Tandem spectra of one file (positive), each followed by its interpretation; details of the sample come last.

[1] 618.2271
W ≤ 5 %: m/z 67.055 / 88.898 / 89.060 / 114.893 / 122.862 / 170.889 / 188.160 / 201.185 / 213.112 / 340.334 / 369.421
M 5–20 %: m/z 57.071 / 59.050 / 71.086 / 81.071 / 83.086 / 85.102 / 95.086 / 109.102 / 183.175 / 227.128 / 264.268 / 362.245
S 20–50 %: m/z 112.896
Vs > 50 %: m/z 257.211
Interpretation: Fragments with one fitting formula: 109.102 C8H13+, 95.086 C7H11+, 85.102 C6H13+, 83.086 C6H11+, 81.071 C6H9+, 71.086 C5H11+, 59.050 C3H7O+. Tentative formulas, best first: C33H36N3O7S+ (score 0.12, explains 78%). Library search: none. RT = 1237 s

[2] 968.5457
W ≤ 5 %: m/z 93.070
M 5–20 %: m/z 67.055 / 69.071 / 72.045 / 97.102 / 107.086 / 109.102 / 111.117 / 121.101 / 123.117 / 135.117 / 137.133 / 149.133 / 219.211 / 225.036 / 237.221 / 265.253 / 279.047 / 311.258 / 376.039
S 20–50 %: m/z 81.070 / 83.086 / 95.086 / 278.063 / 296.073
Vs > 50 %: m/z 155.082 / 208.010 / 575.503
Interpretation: Fragments with one fitting formula: 135.117 C10H15+, 121.101 C9H13+, 109.102 C8H13+, 97.102 C7H13+, 95.086 C7H11+, 83.086 C6H11+, 81.070 C6H9+, 69.071 C5H9+. No formula scored well. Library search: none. RT = 1237 s

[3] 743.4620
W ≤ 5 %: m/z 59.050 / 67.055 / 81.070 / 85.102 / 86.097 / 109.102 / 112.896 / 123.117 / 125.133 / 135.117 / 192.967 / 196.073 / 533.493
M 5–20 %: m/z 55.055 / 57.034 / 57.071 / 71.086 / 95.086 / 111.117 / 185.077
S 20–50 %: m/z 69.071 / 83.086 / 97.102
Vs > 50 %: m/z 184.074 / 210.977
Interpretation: Fragments with one fitting formula: 111.117 C8H15+, 97.102 C7H13+, 95.086 C7H11+, 83.086 C6H11+, 71.086 C5H11+, 69.071 C5H9+. No formula scored well. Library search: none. RT = 1236 s

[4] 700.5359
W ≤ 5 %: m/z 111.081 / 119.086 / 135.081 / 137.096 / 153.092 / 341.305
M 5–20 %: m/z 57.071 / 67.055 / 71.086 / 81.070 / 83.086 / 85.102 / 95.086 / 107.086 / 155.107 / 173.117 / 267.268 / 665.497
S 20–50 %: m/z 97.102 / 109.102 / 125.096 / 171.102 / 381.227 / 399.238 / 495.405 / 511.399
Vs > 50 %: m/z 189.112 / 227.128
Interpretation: Peaks explained: 495.405 C30H55O5+, 227.128 C12H19O4+, 189.112 C9H17O4+, 125.096 C8H13O+, 109.102 C8H13+, 97.102 C7H13+. Best ion formula, uncertain: C39H74NO9+. RT = 1193 s

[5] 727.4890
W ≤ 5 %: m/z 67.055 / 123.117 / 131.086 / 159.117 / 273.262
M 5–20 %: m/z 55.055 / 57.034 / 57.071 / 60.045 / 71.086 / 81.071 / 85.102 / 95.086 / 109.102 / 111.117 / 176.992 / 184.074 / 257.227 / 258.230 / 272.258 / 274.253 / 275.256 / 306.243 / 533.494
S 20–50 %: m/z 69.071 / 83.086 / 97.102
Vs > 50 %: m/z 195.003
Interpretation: Peaks explained: 195.003 C3H9NaO6P+, 97.102 C7H13+, 83.086 C6H11+, 81.071 C6H9+, 69.071 C5H9+, 57.071 C4H9+. Best ion formula, uncertain: C38H73NaO9P+. RT = 1237 s

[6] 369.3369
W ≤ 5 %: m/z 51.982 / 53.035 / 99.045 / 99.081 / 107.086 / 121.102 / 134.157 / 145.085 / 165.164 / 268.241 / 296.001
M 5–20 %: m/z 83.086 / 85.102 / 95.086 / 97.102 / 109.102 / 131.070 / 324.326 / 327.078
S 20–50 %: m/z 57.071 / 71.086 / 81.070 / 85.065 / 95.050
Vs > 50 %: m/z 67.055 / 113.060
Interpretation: Assigned ions: 113.060 C6H9O2+, 85.065 C5H9O+, 81.070 C6H9+, 71.086 C5H11+, 67.055 C5H7+, 57.071 C4H9+. Ion C23H45O3+, likely [M+H]+ of C23H44O3; structure open. Estimated probability 0.82. RT = 1180 s.
Structure candidates for C23H44O3 [M+H]+, most likely first: 0.08 heptadecyl 5-hydroxy-2-methylpent-2-enoate, CCCCCCCCCCCCCCCCCOC(=O)C(C)=CCCO; 0.06 heptadecan-9-yl 6-oxohexanoate, CCCCCCCCC(CCCCCCCC)OC(=O)CCCCC=O; 0.86 none of these

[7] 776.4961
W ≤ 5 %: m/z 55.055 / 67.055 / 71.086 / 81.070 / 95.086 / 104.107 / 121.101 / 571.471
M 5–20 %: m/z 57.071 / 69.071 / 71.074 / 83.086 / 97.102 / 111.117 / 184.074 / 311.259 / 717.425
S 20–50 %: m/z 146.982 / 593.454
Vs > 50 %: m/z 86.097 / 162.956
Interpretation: Fragments with one fitting formula: 111.117 C8H15+, 97.102 C7H13+, 86.097 C5H12N+, 83.086 C6H11+, 69.071 C5H9+. No formula scored well. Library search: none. RT = 1230 s

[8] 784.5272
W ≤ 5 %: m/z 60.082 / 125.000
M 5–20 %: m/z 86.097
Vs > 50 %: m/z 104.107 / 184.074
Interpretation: Fragments with one fitting formula: 104.107 C5H14NO+, 86.097 C5H12N+. No formula scored well. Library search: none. RT = 1200 s

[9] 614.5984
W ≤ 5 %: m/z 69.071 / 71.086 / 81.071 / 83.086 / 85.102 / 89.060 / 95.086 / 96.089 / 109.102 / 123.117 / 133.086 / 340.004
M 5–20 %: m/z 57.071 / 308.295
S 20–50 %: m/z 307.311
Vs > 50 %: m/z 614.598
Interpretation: Ion C40H76N3O+, likely [M+H]+ of C40H75N3O; structure open. RT = 1234 s

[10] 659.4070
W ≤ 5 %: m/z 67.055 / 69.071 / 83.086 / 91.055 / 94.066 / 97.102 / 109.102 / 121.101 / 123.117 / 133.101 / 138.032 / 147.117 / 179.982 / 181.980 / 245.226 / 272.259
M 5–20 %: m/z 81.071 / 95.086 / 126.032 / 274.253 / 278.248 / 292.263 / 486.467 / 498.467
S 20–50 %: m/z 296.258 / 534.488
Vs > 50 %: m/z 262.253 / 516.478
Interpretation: Fragments with one fitting formula: 95.086 C7H11+, 81.071 C6H9+. No formula scored well. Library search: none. RT = 1191 s

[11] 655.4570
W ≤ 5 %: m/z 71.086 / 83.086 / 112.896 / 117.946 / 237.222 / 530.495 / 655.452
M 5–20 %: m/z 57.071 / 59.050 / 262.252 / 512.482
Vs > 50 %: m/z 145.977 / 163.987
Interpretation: Best ion formula, uncertain: C34H69KN2O5P+. Another ion of the same compound would help confirm this. Estimated probability 0.65. RT = 1197 s

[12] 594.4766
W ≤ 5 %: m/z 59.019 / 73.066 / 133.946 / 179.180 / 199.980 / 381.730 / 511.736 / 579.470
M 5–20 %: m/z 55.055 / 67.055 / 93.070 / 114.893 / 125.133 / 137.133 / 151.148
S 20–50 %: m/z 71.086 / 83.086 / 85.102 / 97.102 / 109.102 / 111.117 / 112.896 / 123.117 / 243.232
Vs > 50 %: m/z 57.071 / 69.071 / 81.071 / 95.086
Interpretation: Fragments with one fitting formula: 109.102 C8H13+, 97.102 C7H13+, 95.086 C7H11+, 85.102 C6H13+, 83.086 C6H11+, 81.071 C6H9+, 71.086 C5H11+, 69.071 C5H9+. No formula scored well. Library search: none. RT = 1204 s

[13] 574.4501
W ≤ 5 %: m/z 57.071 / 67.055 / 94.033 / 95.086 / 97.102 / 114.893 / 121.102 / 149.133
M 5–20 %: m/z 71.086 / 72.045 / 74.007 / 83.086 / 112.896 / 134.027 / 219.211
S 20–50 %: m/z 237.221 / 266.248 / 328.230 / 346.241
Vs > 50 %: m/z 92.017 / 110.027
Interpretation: Main product ions: 110.027 C2H8NO2S+, 92.017 C2H6NOS+. Best ion formula, uncertain: C32H64NO5S+. Class: Fatty Acyls. Estimated probability 0.80. RT = 1207 s.
Structure candidates for C32H63NO5S [M+H]+, most likely first: 0.15 CCCCCCCCCCCCCC=CC(O)C(CS(=O)(=O)O)NC(=O)CCCCCCCCCCCCC; 0.85 none of these

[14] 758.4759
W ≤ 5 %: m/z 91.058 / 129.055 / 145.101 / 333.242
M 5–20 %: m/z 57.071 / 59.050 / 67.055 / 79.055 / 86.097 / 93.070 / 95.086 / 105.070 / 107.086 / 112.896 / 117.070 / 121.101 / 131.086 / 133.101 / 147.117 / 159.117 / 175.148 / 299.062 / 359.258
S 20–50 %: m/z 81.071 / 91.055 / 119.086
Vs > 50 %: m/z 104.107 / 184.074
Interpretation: Best ion formula, uncertain: C43H69NO8P+. Class: Glycerophospholipids. Estimated probability 0.57. RT = 1181 s

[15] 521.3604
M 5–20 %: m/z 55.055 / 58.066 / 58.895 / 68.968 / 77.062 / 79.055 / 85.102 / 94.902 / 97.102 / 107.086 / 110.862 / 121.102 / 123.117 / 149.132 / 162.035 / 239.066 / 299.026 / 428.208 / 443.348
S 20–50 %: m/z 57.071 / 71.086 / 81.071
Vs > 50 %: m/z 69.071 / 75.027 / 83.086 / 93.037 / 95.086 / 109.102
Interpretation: Composition C29H54KO5+; not identified further. Class: Glycerolipids. Another ion of the same compound would help confirm this. Estimated probability 0.95. RT = 1211 s

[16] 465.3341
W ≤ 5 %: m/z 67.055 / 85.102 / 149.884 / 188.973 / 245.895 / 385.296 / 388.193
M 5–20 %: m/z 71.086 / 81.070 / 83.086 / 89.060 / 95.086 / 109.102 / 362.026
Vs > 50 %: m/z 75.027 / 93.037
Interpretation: Composition C26H50KO4+; not identified further. Another ion of the same compound would help confirm this. Some main peaks are unassigned, so the spectrum may be mixed. RT = 1220 s

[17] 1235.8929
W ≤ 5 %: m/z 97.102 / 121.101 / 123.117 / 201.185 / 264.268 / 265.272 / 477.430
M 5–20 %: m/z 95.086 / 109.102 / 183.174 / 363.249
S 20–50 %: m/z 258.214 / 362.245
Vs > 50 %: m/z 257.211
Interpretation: Best ion formula, uncertain: C66H129N2O14P2+. Another ion of the same compound would help confirm this. RT = 1190 s

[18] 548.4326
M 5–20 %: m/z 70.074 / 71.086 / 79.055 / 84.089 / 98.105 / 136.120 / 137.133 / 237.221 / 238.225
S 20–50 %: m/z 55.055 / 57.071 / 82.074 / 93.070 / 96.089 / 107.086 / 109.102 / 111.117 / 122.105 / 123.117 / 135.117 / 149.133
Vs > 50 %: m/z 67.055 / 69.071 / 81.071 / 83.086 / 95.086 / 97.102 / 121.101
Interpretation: Fragments with one fitting formula: 135.117 C10H15+, 121.101 C9H13+, 97.102 C7H13+, 95.086 C7H11+, 83.086 C6H11+, 81.071 C6H9+, 69.071 C5H9+, 67.055 C5H7+. Tentative formulas, best first: C33H58NO5+ (score 0.51, explains 78%). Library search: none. RT = 1193 s

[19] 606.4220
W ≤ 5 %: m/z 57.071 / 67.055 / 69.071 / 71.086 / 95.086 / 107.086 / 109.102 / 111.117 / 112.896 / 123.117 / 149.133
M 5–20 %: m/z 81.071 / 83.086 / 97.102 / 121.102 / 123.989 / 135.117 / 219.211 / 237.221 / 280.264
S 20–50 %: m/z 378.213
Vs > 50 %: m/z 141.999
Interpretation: Fragments with one fitting formula: 135.117 C10H15+, 121.102 C9H13+, 97.102 C7H13+, 83.086 C6H11+, 81.071 C6H9+. No formula scored well. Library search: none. RT = 1210 s

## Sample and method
Study organism: Bathymodiolus antarcticus|1684310
Instrument: Q Exactive
Preparation in this study: Gill filament tissue extracts analysed by UPLC-MS/MS on a Q Exactive.
Material: gill filament
Project: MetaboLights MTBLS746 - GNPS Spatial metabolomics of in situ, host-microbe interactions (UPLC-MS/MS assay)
